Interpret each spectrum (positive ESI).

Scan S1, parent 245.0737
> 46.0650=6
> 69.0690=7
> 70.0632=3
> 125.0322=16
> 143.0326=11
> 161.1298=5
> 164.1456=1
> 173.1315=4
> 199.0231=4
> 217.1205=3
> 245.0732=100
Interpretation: [M+Na]+ of C7H14N2O6; best candidate, uncertain: Antibiotic SF 1933, NC(=O)NC(C=O)C(O)C(O)C(O)CO. Retention time: 25.4 min.

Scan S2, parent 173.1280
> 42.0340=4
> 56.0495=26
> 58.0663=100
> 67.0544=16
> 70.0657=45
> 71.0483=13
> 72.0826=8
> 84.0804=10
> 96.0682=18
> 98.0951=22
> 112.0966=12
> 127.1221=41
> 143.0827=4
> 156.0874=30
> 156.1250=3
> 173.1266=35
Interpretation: Ion C8H17N2O2+, likely [M+H]+ of C8H16N2O2; structure open. Retention time: 25.8 min.

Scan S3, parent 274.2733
> 57.0694=9 [C4H9+]
> 59.0728=5
> 60.0815=12 [C3H10N+]
> 70.0665=2
> 71.0857=4 [C5H11+]
> 88.0763=19 [C4H10NO+]
> 106.0872=10 [C4H12NO2+]
> 107.0868=2
> 110.0215=4
> 114.0899=3
> 155.0794=5
> 169.0891=2
> 186.9848=3
> 190.0738=3
> 226.2520=6 [C15H32N+]
> 228.0790=14
> 256.2647=7 [C16H34NO+]
> 274.2741=100 [C16H36NO2+ (precursor)]
Interpretation: Tentatively Lauryldiethanolamine, CCCCCCCCCCCCN(CCO)CCO or a related isomer (C16H35NO2, [M+H]+). (p = 0.58). Retention time: 26.4 min.
Chance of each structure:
  Lauryldiethanolamine, CCCCCCCCCCCCN(CCO)CCO as [M+H]+ 58%
  Palmitic acid, CCCCCCCCCCCCCCCC(=O)O as [M+NH4]+ 28%
  none of these 14%

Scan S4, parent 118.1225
> 44.0499=10 [C2H6N+]
> 45.0343=6 [C2H5O+]
> 46.0650=4 [C2H8N+]
> 58.0654=71 [C3H8N+]
> 59.0735=100
> 72.0808=7 [C4H10N+]
> 74.0950=6
> 100.1116=13 [C6H14N+]
> 118.1236=9 [C6H16NO+ (precursor)]
Interpretation: Likely N,N-Diethylethanolamine, CCN(CC)CCO (C6H15NO, [M+H]+). Likely class: Organonitrogen compounds. (p = 0.80). Retention time: 25.9 min.
Chance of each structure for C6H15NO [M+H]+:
  N,N-Diethylethanolamine, CCN(CC)CCO 80%
  none of these 20%

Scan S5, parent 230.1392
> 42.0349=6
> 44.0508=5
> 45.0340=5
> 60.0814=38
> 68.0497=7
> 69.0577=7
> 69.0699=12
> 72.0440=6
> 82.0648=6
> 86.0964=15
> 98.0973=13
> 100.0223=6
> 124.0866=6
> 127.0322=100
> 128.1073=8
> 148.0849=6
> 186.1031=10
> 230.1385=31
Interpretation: Best ion formula, uncertain: C12H16N5+. Retention time: 26.6 min.

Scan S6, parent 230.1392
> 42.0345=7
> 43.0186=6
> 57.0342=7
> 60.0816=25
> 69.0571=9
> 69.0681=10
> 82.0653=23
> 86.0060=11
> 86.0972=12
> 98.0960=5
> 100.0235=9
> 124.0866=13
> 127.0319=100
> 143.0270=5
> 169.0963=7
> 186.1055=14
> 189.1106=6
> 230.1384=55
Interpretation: Best ion formula, uncertain: C12H16N5+. This scan alone may not settle the call. Retention time: 26.0 min.

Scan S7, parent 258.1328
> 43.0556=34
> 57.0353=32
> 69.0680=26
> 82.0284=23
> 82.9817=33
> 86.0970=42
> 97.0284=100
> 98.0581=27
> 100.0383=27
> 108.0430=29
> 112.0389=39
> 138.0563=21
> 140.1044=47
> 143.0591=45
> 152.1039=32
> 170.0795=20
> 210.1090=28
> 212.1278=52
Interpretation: Best ion formula, uncertain: C12H20NO5+. Retention time: 26.6 min.

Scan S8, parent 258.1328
> 69.0704=33 [C5H9+]
> 73.0298=25
> 81.0341=29 [C5H5O+]
> 81.0697=34 [C6H9+]
> 85.0281=30 [C4H5O2+]
> 86.0961=49 [C5H12N+]
> 97.0277=100 [C5H5O2+]
> 112.0368=20
> 114.0546=25 [C5H8NO2+]
> 117.0692=22 [C9H9+]
> 140.1074=21 [C8H14NO+]
> 143.0589=67
> 156.0200=19
> 156.0786=26
> 158.0401=19
> 169.0695=28
> 212.1287=78 [C11H18NO3+]
> 258.1309=23 [C12H20NO5+ (precursor)]
Interpretation: Ion C12H20NO5+, likely [M+H]+ of C12H19NO5; structure open. (p = 0.81). Retention time: 26.1 min.

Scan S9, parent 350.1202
> 52.9997=8 [CH2NaO+]
> 141.1249=10
> 151.0981=16 [C9H13NO+•]
> 168.0744=7
> 174.0510=6
> 188.0651=29
> 201.0568=10
> 230.0759=63
> 230.1127=8
> 234.0836=10
> 270.1044=10
> 272.0887=10 [C13H15NNaO4+]
> 288.1180=9
> 306.1281=7
> 314.0907=7
> 315.0947=7
> 332.1092=15 [C15H19NNaO6+]
> 350.1200=100 [C15H21NNaO7+ (precursor)]
Interpretation: Ion C15H21NNaO7+, likely [M+Na]+ of C15H21NO7; structure open. (p = 0.82). Retention time: 24.9 min.
Chance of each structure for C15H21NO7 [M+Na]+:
  O=CC(NC(Cc1ccccc1)C(=O)O)C(O)C(O)C(O)CO 20%
  none of these 80%

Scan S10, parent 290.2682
> 56.0500=2
> 57.0709=6 [C4H9+]
> 58.0652=14 [C3H8N+]
> 60.0810=5 [C3H10N+]
> 74.0591=14 [C3H8NO+]
> 86.0614=8
> 88.0749=11 [C4H10NO+]
> 101.1071=4
> 115.1200=3
> 118.0834=2
> 121.0642=3
> 122.0809=15 [C4H12NO3+]
> 203.1055=3
> 228.2313=5 [C14H30NO+]
> 229.0052=4
> 242.2473=63 [C15H32NO+]
> 272.2533=5
> 290.2684=100 [C16H36NO3+ (precursor)]
Interpretation: Tentatively N,N-bis(2-hydroxyethyl)dodecan-1-amine oxide, CCCCCCCCCCCC[N+]([O-])(CCO)CCO or a related isomer (C16H35NO3, [M+H]+). Likely class: Organonitrogen compounds. (p = 0.51). Retention time: 24.9 min.
Chance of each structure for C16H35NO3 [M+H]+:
  N,N-bis(2-hydroxyethyl)dodecan-1-amine oxide, CCCCCCCCCCCC[N+]([O-])(CCO)CCO 30%
  none of these 70%

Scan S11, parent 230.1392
> 42.0339=32 [C2H4N+]
> 43.0180=7
> 44.0498=11 [C2H6N+]
> 58.0654=16 [C3H8N+]
> 69.0695=11 [C5H9+]
> 70.0660=7 [C4H8N+]
> 82.0646=15 [C5H8N+]
> 83.0502=7
> 86.0958=24 [C5H12N+]
> 98.0946=27
> 107.0594=10 [C6H7N2+]
> 113.0208=9
> 124.0861=28 [C6H10N3+]
> 128.1060=15
> 142.0835=8
> 148.0875=23 [C8H10N3+]
> 194.1171=8
> 230.1383=100 [C12H16N5+ (precursor)]
Interpretation: The ion is C12H16N5+. This scan alone may not settle the call. (p = 0.92). Retention time: 25.4 min.

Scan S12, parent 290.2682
> 43.0543=24 [C3H7+]
> 45.0340=3
> 57.0686=2
> 58.0639=10
> 60.0437=6 [C2H6NO+]
> 69.0708=3
> 74.0592=26 [C3H8NO+]
> 86.0613=7
> 88.0758=24 [C4H10NO+]
> 122.0807=34 [C4H12NO3+]
> 125.0686=6
> 141.0637=8
> 219.1706=5
> 242.2467=73 [C15H32NO+]
> 242.8193=3
> 248.1464=6
> 272.2000=3
> 290.2677=100 [C16H36NO3+ (precursor)]
Interpretation: Tentatively N,N-bis(2-hydroxyethyl)dodecan-1-amine oxide, CCCCCCCCCCCC[N+]([O-])(CCO)CCO or a related isomer (C16H35NO3, [M+H]+). Likely class: Organonitrogen compounds. (p = 0.54). Retention time: 25.7 min.
Chance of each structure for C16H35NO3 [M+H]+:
  N,N-bis(2-hydroxyethyl)dodecan-1-amine oxide, CCCCCCCCCCCC[N+]([O-])(CCO)CCO 54%
  none of these 46%

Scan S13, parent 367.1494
> 69.0349=16
> 132.0774=13
> 144.0792=40
> 145.0802=19
> 146.0581=25
> 172.0588=14
> 188.0706=100 [C11H10NO2+]
> 218.0626=13
> 229.0957=58 [C13H13N2O2+]
> 240.1023=24 [C15H14NO2+]
> 258.1089=21 [C12H18O6+•]
> 267.1143=13 [C16H15N2O2+]
> 276.1226=23 [C15H18NO4+]
> 303.1326=21 [C16H19N2O4+]
> 314.1003=17 [C17H16NO5+]
> 331.1245=28
> 332.1108=59 [C17H18NO6+]
> 349.1372=40 [C17H21N2O6+]
Interpretation: [M+H]+ of C17H22N2O7; probably 1-beta-D-Glucopyranosyl-L-tryptophan, NC(Cc1cn(C2OC(CO)C(O)C(O)C2O)c2ccccc12)C(=O)O or a near isomer. (p = 0.82). Retention time: 26.0 min.
Chance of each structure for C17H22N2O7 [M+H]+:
  Tryptophan 2-C-mannoside, NC(Cc1c(C2OC(CO)C(O)C(O)C2O)[nH]c2ccccc12)C(=O)O 30%
  1-beta-D-Glucopyranosyl-L-tryptophan, NC(Cc1cn(C2OC(CO)C(O)C(O)C2O)c2ccccc12)C(=O)O 22%
  O=C(O)C1Cc2c([nH]c3ccccc23)C(C(O)C(O)C(O)C(O)CO)N1 3%
  none of these 45%

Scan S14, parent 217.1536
> 43.0177=15 [C2H3O+]
> 58.0662=17 [C3H8N+]
> 69.0687=9 [C5H9+]
> 74.0243=13 [C2H4NO2+]
> 84.0815=72 [C5H10N+]
> 85.0265=12
> 86.0605=11 [C4H8NO+]
> 87.0406=9
> 97.0737=13
> 98.0944=11
> 99.1038=12
> 110.0963=14 [C7H12N+]
> 126.0935=18
> 130.0856=100 [C6H12NO2+]
> 130.1232=33 [C7H16NO+]
> 171.1479=24 [C9H19N2O+]
> 175.1408=15
> 175.7999=5
Interpretation: Ion C10H21N2O3+, likely [M+H]+ of C10H20N2O3; structure open. Likely class: Carboxylic acids and derivatives. (p = 0.76). Retention time: 26.4 min.

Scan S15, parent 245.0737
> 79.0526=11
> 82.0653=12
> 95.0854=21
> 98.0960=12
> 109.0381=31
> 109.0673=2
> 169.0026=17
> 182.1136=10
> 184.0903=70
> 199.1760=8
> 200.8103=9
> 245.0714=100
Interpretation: No formula scored well. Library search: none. Retention time: 26.5 min.

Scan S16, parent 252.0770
> 110.0694=23 [C3H9N3Na+]
> 140.0689=22 [C5H11NNaO2+]
> 149.0116=38
> 170.0744=4 [C7H12N3S+]
> 178.0422=100
> 178.2242=4
> 193.0644=40
> 216.1325=7
Interpretation: Likely Ergothioneine, C[N+](C)(C)C(Cc1cnc([S-])[nH]1)C(=O)O (C9H15N3O2S, [M+Na]+). Likely class: Carboxylic acids and derivatives. This ion alone may not settle the call. (p = 0.72). Retention time: 26.1 min.

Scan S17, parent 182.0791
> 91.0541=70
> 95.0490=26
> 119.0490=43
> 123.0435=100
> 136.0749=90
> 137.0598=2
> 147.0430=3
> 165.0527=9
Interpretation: Losses from the precursor: CH2O2 to 136.0749. Fragments with one fitting formula: 91.0541 C7H7+. Commonly read as 91.0541 (benzyl or tropylium), though other structures fit. No formula scored well. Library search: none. Retention time: 25.0 min.

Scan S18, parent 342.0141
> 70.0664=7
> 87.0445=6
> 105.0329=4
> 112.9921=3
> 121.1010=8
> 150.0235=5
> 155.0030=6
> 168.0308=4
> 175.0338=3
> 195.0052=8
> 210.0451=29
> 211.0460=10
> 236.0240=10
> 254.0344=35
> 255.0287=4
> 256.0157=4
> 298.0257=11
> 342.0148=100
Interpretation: Losses from the precursor: CO2 to 298.0257. Fragments with one fitting formula: 121.1010 C9H13+, 87.0445 C4H7O2+. No formula scored well. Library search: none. Retention time: 26.3 min.

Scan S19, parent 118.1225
> 42.0341=2
> 44.0500=29 [C2H6N+]
> 45.0340=7 [C2H5O+]
> 46.0650=6 [C2H8N+]
> 58.0652=77 [C3H8N+]
> 59.0732=100
> 72.0809=19 [C4H10N+]
> 74.0970=4 [C4H12N+]
> 100.1121=9 [C6H14N+]
> 118.1219=10 [C6H16NO+ (precursor)]
Interpretation: Likely N,N-Diethylethanolamine, CCN(CC)CCO (C6H15NO, [M+H]+). (p = 0.80). Retention time: 26.4 min.
Chance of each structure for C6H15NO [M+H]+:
  N,N-Diethylethanolamine, CCN(CC)CCO 80%
  none of these 20%

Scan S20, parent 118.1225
> 44.0502=10 [C2H6N+]
> 45.0334=10 [C2H5O+]
> 58.0652=63 [C3H8N+]
> 59.0733=100
> 72.0804=22 [C4H10N+]
> 74.0961=3
> 91.0540=7
> 100.1124=9 [C6H14N+]
> 118.1211=6
Interpretation: Likely N,N-Diethylethanolamine, CCN(CC)CCO (C6H15NO, [M+H]+). Likely class: Organonitrogen compounds. (p = 0.80). Retention time: 25.1 min.
Chance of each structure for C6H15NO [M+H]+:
  N,N-Diethylethanolamine, CCN(CC)CCO 80%
  none of these 20%

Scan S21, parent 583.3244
> 55.0552=13 [C4H7+]
> 57.0713=14
> 97.1017=15 [C7H13+]
> 109.1035=5
> 115.0883=10
> 155.0093=65 [C3H8O5P+]
> 181.0827=5
> 194.0692=7
> 267.2662=12 [C18H35O+]
> 268.2637=4
> 302.2856=5
> 317.0589=16
> 341.3046=100 [C21H41O3+]
> 342.3042=16
> 421.2729=20 [C21H42O6P+]
> 429.3192=14 [C24H45O6+]
> 539.5320=8
> 565.3067=7
Interpretation: Tentatively the lipid LPI 18:0 (C27H53O12P, [M+H-H2O]+). (p = 0.57). Retention time: 25.6 min.

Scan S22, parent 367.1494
> 85.0641=13 [C5H9O+]
> 103.0397=11 [C4H7O3+]
> 144.0780=31
> 156.0799=41 [C11H10N+]
> 157.0827=14
> 188.0699=100 [C11H10NO2+]
> 189.0733=14
> 199.0927=13 [C5H15N2O6+]
> 200.0534=13
> 202.0802=17
> 218.0664=40 [C8H12NO6+]
> 229.0962=97 [C13H13N2O2+]
> 240.1026=13 [C15H14NO2+]
> 258.1096=26 [C12H18O6+•]
> 271.1043=14 [C12H17NO6+•]
> 276.1240=34 [C15H18NO4+]
> 332.1106=86 [C17H18NO6+]
> 349.1416=29 [C17H21N2O6+]
Interpretation: Best ion formula, uncertain: C17H23N2O7+. (p = 0.61). Retention time: 26.5 min.

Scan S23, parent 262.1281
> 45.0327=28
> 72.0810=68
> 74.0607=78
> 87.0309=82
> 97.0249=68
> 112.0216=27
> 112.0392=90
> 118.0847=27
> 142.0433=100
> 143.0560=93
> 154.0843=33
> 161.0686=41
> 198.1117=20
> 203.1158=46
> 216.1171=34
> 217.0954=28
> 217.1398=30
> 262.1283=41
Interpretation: The ion is C11H20NO6+. This scan alone may not settle the call. Retention time: 26.5 min.

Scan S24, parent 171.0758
> 43.0404=6
> 68.9417=12
> 95.0614=24 [C5H7N2+]
> 95.9798=3
> 96.0685=100
> 97.0758=8 [C5H9N2+]
> 109.0747=5
> 125.0708=52 [C6H9N2O+]
> 127.0308=13
> 171.0737=15
Interpretation: [M+H]+ of C7H10N2O3; best candidate, uncertain: 1-methyl-5-imidazolelactic acid, Cn1cncc1CC(O)C(=O)O. Likely class: Azoles. (p = 0.61). Retention time: 26.2 min.
Chance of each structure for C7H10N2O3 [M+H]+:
  1-methyl-5-imidazolelactic acid, Cn1cncc1CC(O)C(=O)O 61%
  2-hydroxy-3-(1-methylimidazol-4-yl)propanoic acid, Cn1cnc(CC(O)C(=O)O)c1 7%
  none of these 32%

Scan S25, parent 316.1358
> 71.0843=7
> 127.0842=6
> 143.0309=41 [C4H8NaO4+]
> 154.0833=25 [C6H13NNaO2+]
> 167.0318=7 [C6H8NaO4+]
> 169.9837=6
> 196.0906=44
> 200.1039=6
> 201.0568=15
> 202.0678=19 [C6H13NNaO5+]
> 218.1134=11
> 226.1041=8 [C9H17NNaO4+]
> 236.1246=20 [C11H19NNaO3+]
> 237.1267=9
> 254.1334=14
> 272.1411=6
> 298.1245=18 [C12H21NNaO6+]
> 316.1348=100 [C12H23NNaO7+ (precursor)]
Interpretation: Ion C12H23NNaO7+, likely [M+Na]+ of C12H23NO7; structure open. Likely class: Carboxylic acids and derivatives. (p = 0.96). Retention time: 24.8 min.
Chance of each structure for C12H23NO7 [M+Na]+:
  CC(C)CC(NC(C=O)C(O)C(O)C(O)CO)C(=O)O 9%
  CCC(C)C(NC(C=O)C(O)C(O)C(O)CO)C(=O)O (in silico) 8%
  none of these 83%

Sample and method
Organism or sample type: Homo sapiens
Instrument: 6545 Q-TOF LC/MS
Study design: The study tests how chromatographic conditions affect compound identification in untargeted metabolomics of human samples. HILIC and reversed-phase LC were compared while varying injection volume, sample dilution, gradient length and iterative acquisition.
Dose: 15 uL injection
Data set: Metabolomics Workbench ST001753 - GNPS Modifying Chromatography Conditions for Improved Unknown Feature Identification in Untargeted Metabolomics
